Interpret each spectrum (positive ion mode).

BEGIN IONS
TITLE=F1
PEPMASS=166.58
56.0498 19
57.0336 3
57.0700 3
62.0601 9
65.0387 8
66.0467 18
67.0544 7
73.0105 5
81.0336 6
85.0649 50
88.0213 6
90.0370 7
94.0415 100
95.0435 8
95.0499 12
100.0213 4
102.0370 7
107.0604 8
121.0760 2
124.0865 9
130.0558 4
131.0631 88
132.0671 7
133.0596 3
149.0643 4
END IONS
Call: No formula scored well. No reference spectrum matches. Retention time: 449 s.

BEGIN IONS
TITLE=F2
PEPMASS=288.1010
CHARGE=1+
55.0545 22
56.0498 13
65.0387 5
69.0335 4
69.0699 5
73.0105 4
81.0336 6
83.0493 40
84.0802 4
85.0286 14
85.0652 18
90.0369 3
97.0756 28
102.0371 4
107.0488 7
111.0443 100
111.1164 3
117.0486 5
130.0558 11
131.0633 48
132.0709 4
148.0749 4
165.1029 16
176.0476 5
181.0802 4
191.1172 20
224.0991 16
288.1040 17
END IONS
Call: Low-mass fragments fit 111.0443 C6H7O2+, 107.0488 C7H7O+, 97.0756 C5H9N2+, 85.0652 C5H9O+, 85.0286 C4H5O2+, 83.0493 C5H7O+, 81.0336 C5H5O+, 69.0699 C5H9+, 56.0498 C3H6N+, 55.0545 C4H7+. No formula scored well. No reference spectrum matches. Retention time: 450 s.

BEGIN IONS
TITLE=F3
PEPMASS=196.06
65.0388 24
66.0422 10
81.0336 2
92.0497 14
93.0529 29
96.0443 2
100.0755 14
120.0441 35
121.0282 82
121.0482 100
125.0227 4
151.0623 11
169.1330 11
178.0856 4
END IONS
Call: Low-mass fragments fit 121.0282 C7H5O2+, 120.0441 C7H6NO+, 92.0497 C6H6N+, 65.0388 C5H5+. No formula scored well. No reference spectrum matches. Retention time: 451 s.

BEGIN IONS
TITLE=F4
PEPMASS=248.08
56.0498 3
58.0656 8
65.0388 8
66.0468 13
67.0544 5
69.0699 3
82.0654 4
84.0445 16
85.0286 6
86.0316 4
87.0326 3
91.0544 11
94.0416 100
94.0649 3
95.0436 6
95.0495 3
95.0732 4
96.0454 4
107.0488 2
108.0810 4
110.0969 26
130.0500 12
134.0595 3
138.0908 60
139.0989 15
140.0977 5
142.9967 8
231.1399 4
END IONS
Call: Low-mass fragments fit 130.0500 C5H8NO3+, 110.0969 C7H12N+, 91.0544 C7H7+, 85.0286 C4H5O2+, 84.0445 C4H6NO+, 65.0388 C5H5+, 58.0656 C3H8N+. Possible markers: 84.0445 (glutamate or glutamine fragment). No formula scored well. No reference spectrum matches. Retention time: 440 s.

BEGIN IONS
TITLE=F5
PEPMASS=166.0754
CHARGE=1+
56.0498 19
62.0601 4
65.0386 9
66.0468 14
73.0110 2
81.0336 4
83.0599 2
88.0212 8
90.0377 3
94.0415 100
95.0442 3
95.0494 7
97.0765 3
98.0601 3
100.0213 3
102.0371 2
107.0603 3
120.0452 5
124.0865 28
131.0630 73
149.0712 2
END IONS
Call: Low-mass fragments fit 95.0494 C6H7O+, 56.0498 C3H6N+. No formula scored well. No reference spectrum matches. Retention time: 442 s.

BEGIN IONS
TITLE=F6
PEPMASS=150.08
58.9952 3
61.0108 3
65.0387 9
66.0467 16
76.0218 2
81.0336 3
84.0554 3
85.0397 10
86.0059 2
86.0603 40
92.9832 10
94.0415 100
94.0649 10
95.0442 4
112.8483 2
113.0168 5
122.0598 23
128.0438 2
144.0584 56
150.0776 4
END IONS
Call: Low-mass fragments fit 122.0598 C7H8NO+, 94.0649 C6H8N+, 85.0397 C3H5N2O+. No formula scored well. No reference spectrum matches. Retention time: 447 s.

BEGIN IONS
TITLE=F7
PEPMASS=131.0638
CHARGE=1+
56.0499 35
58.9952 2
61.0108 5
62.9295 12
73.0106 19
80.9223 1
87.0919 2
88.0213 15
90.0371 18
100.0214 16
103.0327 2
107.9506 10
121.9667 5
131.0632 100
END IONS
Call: Low-mass fragments fit 56.0499 C3H6N+. No formula scored well. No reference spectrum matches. Retention time: 459 s.

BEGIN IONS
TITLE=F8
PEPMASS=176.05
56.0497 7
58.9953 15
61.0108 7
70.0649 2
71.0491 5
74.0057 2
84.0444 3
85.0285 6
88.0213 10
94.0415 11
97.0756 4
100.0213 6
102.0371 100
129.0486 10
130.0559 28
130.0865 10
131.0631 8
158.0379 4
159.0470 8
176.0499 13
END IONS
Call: Low-mass fragments fit 85.0285 C4H5O2+, 71.0491 C4H7O+, 56.0497 C3H6N+. No formula scored well. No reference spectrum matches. Retention time: 446 s.

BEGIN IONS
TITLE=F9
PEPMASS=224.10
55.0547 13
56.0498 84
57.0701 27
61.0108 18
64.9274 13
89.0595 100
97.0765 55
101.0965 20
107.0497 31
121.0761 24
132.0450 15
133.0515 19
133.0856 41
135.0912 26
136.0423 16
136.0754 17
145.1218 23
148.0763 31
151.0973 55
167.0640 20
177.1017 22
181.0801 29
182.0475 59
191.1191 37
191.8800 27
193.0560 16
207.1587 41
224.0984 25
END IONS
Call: Low-mass fragments fit 145.1218 C8H17O2+, 133.0856 C6H13O3+, 101.0965 C6H13O+, 97.0765 C5H9N2+, 89.0595 C4H9O2+, 57.0701 C4H9+, 56.0498 C3H6N+, 55.0547 C4H7+. Possible markers: 133.0856 (polyethylene glycol unit), 89.0595 (polyethylene glycol unit). No formula scored well. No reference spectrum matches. Retention time: 454 s.

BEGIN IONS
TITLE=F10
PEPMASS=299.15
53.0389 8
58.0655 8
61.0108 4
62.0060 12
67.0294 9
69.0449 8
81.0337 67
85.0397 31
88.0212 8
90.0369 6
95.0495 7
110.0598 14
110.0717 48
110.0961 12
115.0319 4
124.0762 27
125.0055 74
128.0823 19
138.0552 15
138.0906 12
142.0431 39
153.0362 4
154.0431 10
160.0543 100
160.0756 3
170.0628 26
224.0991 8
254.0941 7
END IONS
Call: Low-mass fragments fit 138.0552 C7H8NO2+, 128.0823 C5H10N3O+, 124.0762 C7H10NO+, 110.0961 C7H12N+, 110.0717 C5H8N3+, 110.0598 C6H8NO+, 95.0495 C6H7O+, 85.0397 C3H5N2O+, 81.0337 C5H5O+, 69.0449 C3H5N2+, 67.0294 C3H3N2+, 58.0655 C3H8N+, 53.0389 C4H5+. Possible markers: 110.0717 (histidine immonium). No formula scored well. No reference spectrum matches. Retention time: 448 s.

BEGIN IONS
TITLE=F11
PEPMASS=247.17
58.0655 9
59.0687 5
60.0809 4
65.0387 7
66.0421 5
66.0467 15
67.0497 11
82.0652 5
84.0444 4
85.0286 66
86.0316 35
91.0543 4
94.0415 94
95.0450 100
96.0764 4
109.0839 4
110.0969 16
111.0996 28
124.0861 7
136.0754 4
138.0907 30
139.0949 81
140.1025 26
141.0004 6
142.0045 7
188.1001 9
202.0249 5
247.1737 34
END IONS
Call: Low-mass fragments fit 110.0969 C7H12N+, 85.0286 C4H5O2+, 82.0652 C5H8N+, 65.0387 C5H5+, 58.0655 C3H8N+. Possible markers: 85.0286 (the acylcarnitine marker). No formula scored well. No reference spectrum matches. Retention time: 441 s.

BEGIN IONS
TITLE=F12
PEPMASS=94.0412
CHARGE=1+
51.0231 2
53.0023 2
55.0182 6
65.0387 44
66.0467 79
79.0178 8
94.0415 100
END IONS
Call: Low-mass fragments fit 79.0178 C5H3O+, 65.0387 C5H5+, 55.0182 C3H3O+. No formula scored well. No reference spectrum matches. Retention time: 457 s.

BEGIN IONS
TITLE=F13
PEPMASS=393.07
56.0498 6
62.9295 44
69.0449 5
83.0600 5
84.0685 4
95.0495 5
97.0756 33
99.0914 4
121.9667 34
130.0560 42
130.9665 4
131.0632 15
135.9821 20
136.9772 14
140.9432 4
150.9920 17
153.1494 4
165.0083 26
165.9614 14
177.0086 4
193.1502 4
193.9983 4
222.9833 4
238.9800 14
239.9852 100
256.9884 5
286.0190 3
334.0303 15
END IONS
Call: Low-mass fragments fit 97.0756 C5H9N2+, 69.0449 C3H5N2+, 56.0498 C3H6N+. No formula scored well. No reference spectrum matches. Retention time: 458 s.

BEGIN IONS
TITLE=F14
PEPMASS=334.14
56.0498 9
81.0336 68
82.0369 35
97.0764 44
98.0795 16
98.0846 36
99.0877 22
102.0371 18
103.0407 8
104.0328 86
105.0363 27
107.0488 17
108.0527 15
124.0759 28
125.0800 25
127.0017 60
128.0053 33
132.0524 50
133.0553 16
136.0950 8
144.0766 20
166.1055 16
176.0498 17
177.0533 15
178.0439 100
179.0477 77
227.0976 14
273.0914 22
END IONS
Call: Low-mass fragments fit 144.0766 C5H10N3O2+, 124.0759 C7H10NO+, 107.0488 C7H7O+, 97.0764 C5H9N2+, 81.0336 C5H5O+, 56.0498 C3H6N+. No formula scored well. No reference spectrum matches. Retention time: 453 s.

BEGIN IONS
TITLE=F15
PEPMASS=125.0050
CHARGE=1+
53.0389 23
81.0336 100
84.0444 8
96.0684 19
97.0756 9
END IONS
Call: Low-mass fragments fit 53.0389 C4H5+. No formula scored well. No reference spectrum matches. Retention time: 457 s.

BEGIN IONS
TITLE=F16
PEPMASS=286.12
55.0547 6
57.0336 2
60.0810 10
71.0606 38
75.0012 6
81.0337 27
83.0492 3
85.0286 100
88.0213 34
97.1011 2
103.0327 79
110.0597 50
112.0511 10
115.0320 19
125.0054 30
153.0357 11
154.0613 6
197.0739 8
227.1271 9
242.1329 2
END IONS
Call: Low-mass fragments fit 154.0613 C6H8N3O2+, 110.0597 C6H8NO+, 85.0286 C4H5O2+, 81.0337 C5H5O+, 71.0606 C3H7N2+, 60.0810 C3H10N+, 55.0547 C4H7+. Possible markers: 85.0286 (the acylcarnitine marker). No formula scored well. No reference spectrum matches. Retention time: 441 s.

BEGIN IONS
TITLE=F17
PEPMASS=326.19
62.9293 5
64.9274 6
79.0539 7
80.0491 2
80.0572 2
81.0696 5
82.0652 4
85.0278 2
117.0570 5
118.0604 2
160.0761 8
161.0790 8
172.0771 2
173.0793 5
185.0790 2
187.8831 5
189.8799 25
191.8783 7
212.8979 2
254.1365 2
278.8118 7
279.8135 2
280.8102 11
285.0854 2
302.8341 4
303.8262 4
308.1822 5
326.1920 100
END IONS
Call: Low-mass fragments fit 82.0652 C5H8N+, 81.0696 C6H9+, 80.0491 C5H6N+, 79.0539 C6H7+. No formula scored well. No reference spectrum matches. Retention time: 454 s.

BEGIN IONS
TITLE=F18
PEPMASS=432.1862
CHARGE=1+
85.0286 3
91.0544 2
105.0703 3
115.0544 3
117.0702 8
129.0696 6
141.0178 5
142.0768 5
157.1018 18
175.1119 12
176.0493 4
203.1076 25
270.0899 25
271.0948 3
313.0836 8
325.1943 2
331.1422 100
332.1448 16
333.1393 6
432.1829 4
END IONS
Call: Low-mass fragments fit 129.0696 C10H9+, 117.0702 C9H9+. No formula scored well. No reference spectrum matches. Retention time: 456 s.

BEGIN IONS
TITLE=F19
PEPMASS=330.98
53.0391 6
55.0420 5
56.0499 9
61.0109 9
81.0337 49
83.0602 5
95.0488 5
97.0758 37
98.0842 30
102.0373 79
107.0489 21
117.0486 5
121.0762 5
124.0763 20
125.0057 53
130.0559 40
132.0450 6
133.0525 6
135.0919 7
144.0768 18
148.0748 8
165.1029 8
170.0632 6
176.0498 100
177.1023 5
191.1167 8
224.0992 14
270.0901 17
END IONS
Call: Low-mass fragments fit 107.0489 C7H7O+, 97.0758 C5H9N2+, 95.0488 C6H7O+, 83.0602 C4H7N2+, 81.0337 C5H5O+, 56.0499 C3H6N+. No formula scored well. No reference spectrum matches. Retention time: 458 s.

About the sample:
Sample origin: Homo sapiens
Acquired on: Q Exactive
Study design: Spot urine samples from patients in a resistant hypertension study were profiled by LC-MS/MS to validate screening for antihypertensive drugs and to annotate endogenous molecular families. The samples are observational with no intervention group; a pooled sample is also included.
Clinical group: resistant hypertension patients
Method: pHILIC, Q Exactive, positive mode MS/MS
Extract: chloroform/methanol/water (1:3:1)
Material: urine
Smoking: ExSmoker
Dataset: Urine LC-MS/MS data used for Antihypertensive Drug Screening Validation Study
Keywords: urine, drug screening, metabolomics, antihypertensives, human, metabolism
